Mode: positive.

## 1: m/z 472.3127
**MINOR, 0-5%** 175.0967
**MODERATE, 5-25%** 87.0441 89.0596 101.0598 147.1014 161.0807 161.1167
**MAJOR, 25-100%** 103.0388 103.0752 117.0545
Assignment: Ion C21H46NO10+, likely [M+NH4]+ of C21H42O10; structure open. This scan alone may not settle the call. tR 218 s.
Peak formulas, by exact mass: 175.0967 C8H15O4+ | 161.1167 C8H17O3+ | 161.0807 C7H13O4+ | 147.1014 C7H15O3+ | 117.0545 C5H9O3+ | 103.0752 C5H11O2+ | 103.0388 C4H7O3+ | 101.0598 C5H9O2+ | 89.0596 C4H9O2+ | 87.0441 C4H7O2+

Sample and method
Source given for the study: Homo sapiens
Acquired on: Q Exactive
Study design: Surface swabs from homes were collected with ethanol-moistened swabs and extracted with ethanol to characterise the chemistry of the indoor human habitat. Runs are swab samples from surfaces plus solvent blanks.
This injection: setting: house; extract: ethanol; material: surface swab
Dataset: Homechem LCMS data
